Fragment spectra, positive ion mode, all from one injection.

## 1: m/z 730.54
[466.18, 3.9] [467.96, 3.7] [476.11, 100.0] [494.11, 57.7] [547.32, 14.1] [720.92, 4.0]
Best ion formula, uncertain: C40H77NO8P+. A better scan would help confirm this. Observed at 18.7 min.

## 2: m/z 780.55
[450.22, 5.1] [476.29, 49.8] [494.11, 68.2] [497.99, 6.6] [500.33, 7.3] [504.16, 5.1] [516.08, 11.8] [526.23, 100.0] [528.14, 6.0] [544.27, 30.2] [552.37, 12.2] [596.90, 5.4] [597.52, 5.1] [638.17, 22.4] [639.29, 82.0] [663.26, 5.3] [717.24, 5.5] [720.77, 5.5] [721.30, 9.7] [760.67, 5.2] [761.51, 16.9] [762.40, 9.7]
Best ion formula, uncertain: C44H79NO8P+. A better scan would help confirm this. Observed at 18.7 min.

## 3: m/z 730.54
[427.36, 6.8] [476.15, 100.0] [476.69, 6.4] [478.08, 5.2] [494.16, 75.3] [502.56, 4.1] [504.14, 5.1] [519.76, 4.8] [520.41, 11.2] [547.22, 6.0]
Best ion formula, uncertain: C40H77NO8P+. A better scan would help confirm this. Observed at 18.8 min.

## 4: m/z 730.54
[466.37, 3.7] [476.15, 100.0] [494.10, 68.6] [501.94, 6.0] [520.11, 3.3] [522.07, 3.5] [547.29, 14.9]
Best ion formula, uncertain: C40H77NO8P+. A better scan would help confirm this. Observed at 18.8 min.

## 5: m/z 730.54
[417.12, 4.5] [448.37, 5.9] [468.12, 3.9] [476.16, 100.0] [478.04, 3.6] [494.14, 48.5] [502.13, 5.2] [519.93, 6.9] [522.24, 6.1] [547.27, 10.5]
Best ion formula, uncertain: C40H77NO8P+. A better scan would help confirm this. Observed at 18.9 min.

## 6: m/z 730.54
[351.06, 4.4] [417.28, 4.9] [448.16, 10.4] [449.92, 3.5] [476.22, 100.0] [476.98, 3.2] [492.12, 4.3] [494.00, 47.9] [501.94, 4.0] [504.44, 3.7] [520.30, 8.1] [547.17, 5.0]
Best ion formula, uncertain: C40H77NO8P+. A better scan would help confirm this. Observed at 18.9 min.

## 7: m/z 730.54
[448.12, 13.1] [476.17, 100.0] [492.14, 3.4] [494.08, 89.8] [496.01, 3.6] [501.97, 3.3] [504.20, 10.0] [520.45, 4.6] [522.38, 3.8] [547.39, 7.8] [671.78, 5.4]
Best ion formula, uncertain: C40H77NO8P+. A better scan would help confirm this. Observed at 18.9 min.

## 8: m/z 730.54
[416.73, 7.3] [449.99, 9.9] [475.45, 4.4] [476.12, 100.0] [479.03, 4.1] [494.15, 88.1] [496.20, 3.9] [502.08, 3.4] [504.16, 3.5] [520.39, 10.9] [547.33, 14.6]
Best ion formula, uncertain: C40H77NO8P+. A better scan would help confirm this. Observed at 18.9 min.

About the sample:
Source: Homo sapiens
Preparation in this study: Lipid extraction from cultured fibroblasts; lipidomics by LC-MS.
Sample metadata: material: fibroblast cells; treatment: mock infection
Project: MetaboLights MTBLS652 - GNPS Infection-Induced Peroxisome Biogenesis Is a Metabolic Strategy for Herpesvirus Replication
